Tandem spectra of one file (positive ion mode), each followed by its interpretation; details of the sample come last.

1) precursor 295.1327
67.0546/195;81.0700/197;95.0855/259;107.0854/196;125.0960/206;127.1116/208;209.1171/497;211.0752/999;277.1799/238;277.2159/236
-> Best ion formula, uncertain: C19H19O3+. Elutes at 5.0 min.
Annotated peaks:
- 211.0752 = C14H11O2+
- 125.0960 = C8H13O+
- 107.0854 = C8H11+
- 95.0855 = C7H11+
- 81.0700 = C6H9+
- 67.0546 = C5H7+

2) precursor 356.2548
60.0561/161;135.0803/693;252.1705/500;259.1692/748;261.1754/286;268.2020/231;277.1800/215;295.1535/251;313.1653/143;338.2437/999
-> Candidate ion formulas, none certain: C18H34N3O4+ 0.81. Top candidate: [M+H]+ of C18H33N3O4. Assuming C18H34N3O4+: peaks explained: 338.2437 C18H32N3O3+, 277.1800 C17H25O3+, 268.2020 C14H26N3O2+, 259.1692 C17H23O2+, 252.1705 C13H22N3O2+, 135.0803 C9H11O+. Precursor loses H2O to 338.2437. Elutes at 4.0 min.

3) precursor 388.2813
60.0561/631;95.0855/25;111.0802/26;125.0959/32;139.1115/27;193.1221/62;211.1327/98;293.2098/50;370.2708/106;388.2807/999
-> Candidate ion formulas, none certain: C19H38N3O5+ 0.62. Top candidate: [M+H]+ of C19H37N3O5. Assuming C19H38N3O5+: assigned ions: 370.2708 C19H36N3O4+, 211.1327 C12H19O3+, 193.1221 C12H17O2+, 139.1115 C9H15O+, 125.0959 C8H13O+, 111.0802 C7H11O+. Precursor loses H2O to 370.2708. Elutes at 3.8 min.

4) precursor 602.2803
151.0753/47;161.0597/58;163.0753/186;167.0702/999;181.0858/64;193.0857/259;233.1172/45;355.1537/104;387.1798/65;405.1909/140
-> [M+NH4]+ of C28H40O13; a weak lead is COc1cc(CC(CO)C(COC2OC(CO)C(O)C(O)C2O)Cc2cc(OC)c(O)c(OC)c2)cc(OC)c1O or something close to it. Class: Lignan glycosides. Elutes at 3.0 min.
Chance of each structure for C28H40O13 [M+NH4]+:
- COc1cc(CC(CO)C(COC2OC(CO)C(O)C(O)C2O)Cc2cc(OC)c(O)c(OC)c2)cc(OC)c1O: 23%
- COCC(Cc1cc(OC)c(O)c(OC)c1)C(COC1OC(CO)C(O)C(O)C1O)Cc1cc(O)c(O)c(OC)c1: 4%
- COc1cc(CC(CO)C(CO)Cc2cc(OC)c(OC3OC(CO)C(O)C(O)C3O)c(OC)c2)cc(OC)c1O: 3%
- not listed: 70%
Annotated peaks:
- 405.1909 = C22H29O7+
- 233.1172 = C14H17O3+
- 193.0857 = C11H13O3+
- 181.0858 = C10H13O3+
- 167.0702 = C9H11O3+
- 163.0753 = C10H11O2+
- 161.0597 = C10H9O2+
- 151.0753 = C9H11O2+

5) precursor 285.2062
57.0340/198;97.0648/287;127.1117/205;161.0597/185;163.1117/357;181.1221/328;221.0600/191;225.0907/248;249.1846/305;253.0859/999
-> Precursor loses 2 H2O to 249.1846. Small ions: 127.1117 C8H15O+, 97.0648 C6H9O+, 57.0340 C3H5O+. Elutes at 3.4 min.

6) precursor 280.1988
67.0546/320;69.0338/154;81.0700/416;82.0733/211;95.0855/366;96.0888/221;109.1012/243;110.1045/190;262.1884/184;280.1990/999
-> The ion is C17H27O3+. The selected precursor is its M+1 isotope peak. Elutes at 6.9 min.

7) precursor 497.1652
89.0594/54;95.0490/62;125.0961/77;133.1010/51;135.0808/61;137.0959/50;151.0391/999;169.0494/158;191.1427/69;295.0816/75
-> [M+H]+ of C23H28O12; a weak lead is COc1cc(C(=O)OCC2OC(Oc3cc(OC)c(OC)c(OC)c3)C(O)C(O)C2O)ccc1O or something close to it. Elutes at 3.6 min.
Annotated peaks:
- 295.0816 = C14H15O7+
- 191.1427 = C13H19O+
- 169.0494 = C8H9O4+
- 151.0391 = C8H7O3+
- 137.0959 = C9H13O+
- 135.0808 = C9H11O+
- 133.1010 = C10H13+
- 125.0961 = C8H13O+
- 95.0490 = C6H7O+
- 89.0594 = C4H9O2+

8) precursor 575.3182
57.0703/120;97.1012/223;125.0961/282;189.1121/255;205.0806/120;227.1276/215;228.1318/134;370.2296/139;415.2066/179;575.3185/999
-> Small ions: 125.0961 C8H13O+, 97.1012 C7H13+, 57.0703 C4H9+. Elutes at 6.8 min.

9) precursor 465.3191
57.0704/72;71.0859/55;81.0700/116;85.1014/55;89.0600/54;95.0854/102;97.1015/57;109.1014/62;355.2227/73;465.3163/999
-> Best ion formula, uncertain: C25H46NaO6+. This ion alone may not settle the call. Elutes at 8.1 min.
Annotated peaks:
- 465.3163 = C25H46NaO6+ (precursor)
- 109.1014 = C8H13+
- 97.1015 = C7H13+
- 95.0854 = C7H11+
- 85.1014 = C6H13+
- 81.0700 = C6H9+
- 71.0859 = C5H11+
- 57.0704 = C4H9+

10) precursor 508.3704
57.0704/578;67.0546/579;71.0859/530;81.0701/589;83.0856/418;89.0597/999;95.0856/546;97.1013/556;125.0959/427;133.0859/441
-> Small ions: 133.0859 C6H13O3+, 125.0959 C8H13O+, 97.1013 C7H13+, 95.0856 C7H11+, 89.0597 C4H9O2+, 83.0856 C6H11+, 81.0701 C6H9+, 71.0859 C5H11+, 67.0546 C5H7+, 57.0704 C4H9+. Elutes at 7.2 min.

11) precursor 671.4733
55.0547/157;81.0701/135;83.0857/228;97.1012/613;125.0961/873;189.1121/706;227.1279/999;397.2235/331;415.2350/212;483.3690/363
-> Best ion formula, uncertain: C37H67O10+. Elutes at 8.9 min.
Annotated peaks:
- 483.3690 = C28H51O6+
- 227.1279 = C12H19O4+
- 189.1121 = C9H17O4+
- 125.0961 = C8H13O+
- 97.1012 = C7H13+
- 83.0857 = C6H11+
- 81.0701 = C6H9+
- 55.0547 = C4H7+

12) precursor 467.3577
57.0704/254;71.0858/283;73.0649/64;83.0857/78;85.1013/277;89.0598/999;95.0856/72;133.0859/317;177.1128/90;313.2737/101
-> [M+H]+ of C24H50O8; a weak lead is CCCCCCCCCCOCCOCCOCCOCCOCCOCCOCCO or something close to it. Class: Organooxygen compounds. Elutes at 6.3 min.
Chance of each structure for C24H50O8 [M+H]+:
- CCCCCCCCCCOCCOCCOCCOCCOCCOCCOCCO: 53%
- not listed: 47%
Annotated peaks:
- 177.1128 = C8H17O4+
- 133.0859 = C6H13O3+
- 95.0856 = C7H11+
- 89.0598 = C4H9O2+
- 85.1013 = C6H13+
- 83.0857 = C6H11+
- 73.0649 = C4H9O+
- 71.0858 = C5H11+
- 57.0704 = C4H9+

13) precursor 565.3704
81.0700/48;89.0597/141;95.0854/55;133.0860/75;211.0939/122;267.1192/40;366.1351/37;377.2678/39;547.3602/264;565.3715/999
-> Best ion formula, uncertain: C30H54NaO8+. Elutes at 7.1 min.
Annotated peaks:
- 565.3715 = C30H54NaO8+ (precursor)
- 547.3602 = C30H52NaO7+
- 377.2678 = C23H37O4+
- 211.0939 = C9H16NaO4+
- 95.0854 = C7H11+
- 81.0700 = C6H9+

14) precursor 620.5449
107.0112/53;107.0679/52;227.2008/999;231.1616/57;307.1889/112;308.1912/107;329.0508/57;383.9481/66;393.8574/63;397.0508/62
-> Candidate ion formulas, none certain: C35H74NO7+ 0.10. Elutes at 10.1 min.

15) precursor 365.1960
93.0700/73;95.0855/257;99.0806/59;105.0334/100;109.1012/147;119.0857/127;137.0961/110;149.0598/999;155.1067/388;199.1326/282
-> C20H29O6+; most likely C20H28O6 as [M+H]+. No structure assigned. Elutes at 6.3 min.
Annotated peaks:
- 199.1326 = C11H19O3+
- 155.1067 = C9H15O2+
- 149.0598 = C9H9O2+
- 137.0961 = C9H13O+
- 119.0857 = C9H11+
- 109.1012 = C8H13+
- 105.0334 = C7H5O+
- 99.0806 = C6H11O+
- 95.0855 = C7H11+
- 93.0700 = C7H9+

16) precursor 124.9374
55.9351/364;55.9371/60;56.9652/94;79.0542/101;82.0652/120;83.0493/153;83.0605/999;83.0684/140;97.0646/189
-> Not annotated. Elutes at 0.4 min.

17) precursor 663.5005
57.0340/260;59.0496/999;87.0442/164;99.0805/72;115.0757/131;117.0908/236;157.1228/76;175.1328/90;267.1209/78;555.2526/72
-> Small ions: 157.1228 C9H17O2+, 117.0908 C6H13O2+, 115.0757 C6H11O2+, 99.0805 C6H11O+, 87.0442 C4H7O2+, 59.0496 C3H7O+, 57.0340 C3H5O+. Elutes at 11.1 min.

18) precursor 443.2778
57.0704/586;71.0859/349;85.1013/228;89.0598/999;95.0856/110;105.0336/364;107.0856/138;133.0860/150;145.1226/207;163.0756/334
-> Small ions: 145.1226 C8H17O2+, 133.0860 C6H13O3+, 107.0856 C8H11+, 95.0856 C7H11+, 89.0598 C4H9O2+, 85.1013 C6H13+, 71.0859 C5H11+. Elutes at 6.6 min.

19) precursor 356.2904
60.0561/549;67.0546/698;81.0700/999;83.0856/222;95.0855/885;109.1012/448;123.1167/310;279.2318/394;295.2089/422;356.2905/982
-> C19H38N3O3+; most likely C19H37N3O3 as [M+H]+. No structure assigned. Elutes at 4.9 min.
Chance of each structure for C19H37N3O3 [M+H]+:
- NC(N)=NCC(=CC(=O)O)CCCCCCCCCCCCCCO: 11%
- not listed: 89%
Annotated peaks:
- 356.2905 = C19H38N3O3+ (precursor)
- 279.2318 = C18H31O2+
- 123.1167 = C9H15+
- 109.1012 = C8H13+
- 95.0855 = C7H11+
- 83.0856 = C6H11+
- 81.0700 = C6H9+
- 67.0546 = C5H7+

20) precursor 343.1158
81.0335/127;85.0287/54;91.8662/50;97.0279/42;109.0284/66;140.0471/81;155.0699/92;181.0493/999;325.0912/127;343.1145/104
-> Candidate ion formulas, none certain: C17H20NaO6+ 0.12. Small ions: 155.0699 C8H11O3+, 109.0284 C6H5O2+, 85.0287 C4H5O2+, 81.0335 C5H5O+. Elutes at 1.8 min.

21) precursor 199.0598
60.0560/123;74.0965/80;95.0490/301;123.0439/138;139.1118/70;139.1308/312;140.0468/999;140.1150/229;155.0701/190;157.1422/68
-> [M+H]+ of C9H10O5; a weak lead is Syringic acid, COc1cc(C(=O)O)cc(OC)c1O or something close to it. Class: Benzene and substituted derivatives. Elutes at 1.6 min.
Chance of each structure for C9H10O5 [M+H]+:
- Syringic acid, COc1cc(C(=O)O)cc(OC)c1O: 39%
- 3-Hydroxy-4,5-dimethoxybenzoic acid, COc1cc(C(=O)O)cc(O)c1OC: 9%
- not listed: 52%
Annotated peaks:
- 155.0701 = C8H11O3+
- 140.0468 = C7H8O3+•
- 123.0439 = C7H7O2+
- 95.0490 = C6H7O+

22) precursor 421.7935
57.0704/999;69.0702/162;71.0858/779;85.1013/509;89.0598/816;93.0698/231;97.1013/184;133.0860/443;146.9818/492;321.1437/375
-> Small ions: 133.0860 C6H13O3+, 97.1013 C7H13+, 93.0698 C7H9+, 89.0598 C4H9O2+, 85.1013 C6H13+, 71.0858 C5H11+, 69.0702 C5H9+, 57.0704 C4H9+. Elutes at 6.6 min.

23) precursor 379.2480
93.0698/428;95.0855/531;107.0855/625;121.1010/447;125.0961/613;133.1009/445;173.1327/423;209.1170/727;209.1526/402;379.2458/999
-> C22H35O5+; most likely C22H34O5 as [M+H]+. No structure assigned. Elutes at 5.3 min.
Annotated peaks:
- 379.2458 = C22H35O5+ (precursor)
- 209.1526 = C13H21O2+
- 209.1170 = C12H17O3+
- 173.1327 = C13H17+
- 133.1009 = C10H13+
- 125.0961 = C8H13O+
- 121.1010 = C9H13+
- 107.0855 = C8H11+
- 95.0855 = C7H11+
- 93.0698 = C7H9+

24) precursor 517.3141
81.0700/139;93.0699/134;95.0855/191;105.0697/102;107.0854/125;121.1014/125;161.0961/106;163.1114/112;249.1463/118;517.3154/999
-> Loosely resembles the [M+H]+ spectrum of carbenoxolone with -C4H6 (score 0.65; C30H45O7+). Candidate ion formulas, none certain: C28H46NaO7+ 0.11. Small ions: 163.1114 C11H15O+, 121.1014 C9H13+, 107.0854 C8H11+, 105.0697 C8H9+, 95.0855 C7H11+, 93.0699 C7H9+, 81.0700 C6H9+. Elutes at 5.7 min.

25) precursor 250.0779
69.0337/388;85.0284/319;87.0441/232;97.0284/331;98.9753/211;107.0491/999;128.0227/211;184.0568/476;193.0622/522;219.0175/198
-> Small ions: 97.0284 C5H5O2+, 87.0441 C4H7O2+, 85.0284 C4H5O2+. Elutes at 2.7 min.

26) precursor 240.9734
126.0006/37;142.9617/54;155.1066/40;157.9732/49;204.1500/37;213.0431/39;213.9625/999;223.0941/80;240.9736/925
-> Reads as inorganic or metal-containing ion. Elutes at 1.1 min.

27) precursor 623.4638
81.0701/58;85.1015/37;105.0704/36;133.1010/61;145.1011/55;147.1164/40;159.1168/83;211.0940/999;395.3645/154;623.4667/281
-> Candidate ion formulas, none certain: C38H64NaO5+ 0.18. Small ions: 159.1168 C12H15+, 145.1011 C11H13+, 133.1010 C10H13+, 81.0701 C6H9+. Elutes at 9.9 min.

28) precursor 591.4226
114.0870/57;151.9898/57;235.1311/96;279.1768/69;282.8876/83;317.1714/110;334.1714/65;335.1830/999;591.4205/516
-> Best ion formula, uncertain: C33H60NaO7+. Elutes at 9.0 min.
Annotated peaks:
- 591.4205 = C33H60NaO7+ (precursor)
- 335.1830 = C17H28NaO5+
- 317.1714 = C17H26NaO4+
- 235.1311 = C12H20NaO3+

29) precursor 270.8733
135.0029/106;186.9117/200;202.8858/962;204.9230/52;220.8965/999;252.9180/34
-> Reads as inorganic or metal-containing ion. Elutes at 0.3 min.

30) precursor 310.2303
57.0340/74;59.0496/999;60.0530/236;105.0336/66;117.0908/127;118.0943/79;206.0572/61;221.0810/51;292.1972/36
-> Best ion formula, uncertain: C15H33O6+. The selected precursor is its M+1 isotope peak. Elutes at 3.4 min.

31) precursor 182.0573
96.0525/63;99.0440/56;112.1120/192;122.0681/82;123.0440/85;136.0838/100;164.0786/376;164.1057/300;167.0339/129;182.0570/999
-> Best ion formula, uncertain: C10H9NNaO+. This ion alone may not settle the call. Elutes at 2.2 min.

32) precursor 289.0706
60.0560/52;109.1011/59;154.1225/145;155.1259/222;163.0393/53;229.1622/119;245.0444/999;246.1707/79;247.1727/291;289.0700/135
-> Best ion formula, uncertain: C15H13O6+. Elutes at 0.8 min.
Chance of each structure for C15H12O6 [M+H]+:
- Methylswertianin, COc1cc(O)c2c(=O)c3c(O)c(OC)ccc3oc2c1: 11%
- 5,6,7-trimethoxybenzo[f][1]benzofuran-4,9-dione, COc1cc2c(c(OC)c1OC)C(=O)c1ccoc1C2=O: 5%
- not listed: 84%
Annotated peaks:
- 289.0700 = C15H13O6+ (precursor)
- 245.0444 = C13H9O5+
- 163.0393 = C9H7O3+

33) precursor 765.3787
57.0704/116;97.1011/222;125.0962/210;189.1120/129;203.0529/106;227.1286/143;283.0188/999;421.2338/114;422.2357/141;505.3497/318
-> Tentatively the lipid PI 25:1;O2 (C34H63O15P, [M+Na]+). This ion alone may not settle the call. Elutes at 6.5 min.
Annotated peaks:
- 505.3497 = C28H50NaO6+
- 283.0188 = C6H13NaO9P+
- 227.1286 = C12H19O4+
- 203.0529 = C6H12NaO6+
- 189.1120 = C9H17O4+
- 125.0962 = C8H13O+
- 97.1011 = C7H13+
- 57.0704 = C4H9+

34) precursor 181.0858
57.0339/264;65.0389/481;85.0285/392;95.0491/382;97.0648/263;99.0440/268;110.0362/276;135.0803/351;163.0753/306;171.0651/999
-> The ion is C10H13O3+. Elutes at 2.6 min.
Annotated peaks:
- 163.0753 = C10H11O2+
- 135.0803 = C9H11O+
- 110.0362 = C6H6O2+•
- 99.0440 = C5H7O2+
- 97.0648 = C6H9O+
- 95.0491 = C6H7O+
- 85.0285 = C4H5O2+
- 65.0389 = C5H5+
- 57.0339 = C3H5O+

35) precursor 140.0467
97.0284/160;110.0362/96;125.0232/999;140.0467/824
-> Candidate ion formulas, none certain: C3H11NO3P+ 0.27. Small ions: 125.0232 C6H5O3+, 97.0284 C5H5O2+. Elutes at 3.0 min.

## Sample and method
Source given for the study: environmental samples
MS platform: Q Exactive
Preparation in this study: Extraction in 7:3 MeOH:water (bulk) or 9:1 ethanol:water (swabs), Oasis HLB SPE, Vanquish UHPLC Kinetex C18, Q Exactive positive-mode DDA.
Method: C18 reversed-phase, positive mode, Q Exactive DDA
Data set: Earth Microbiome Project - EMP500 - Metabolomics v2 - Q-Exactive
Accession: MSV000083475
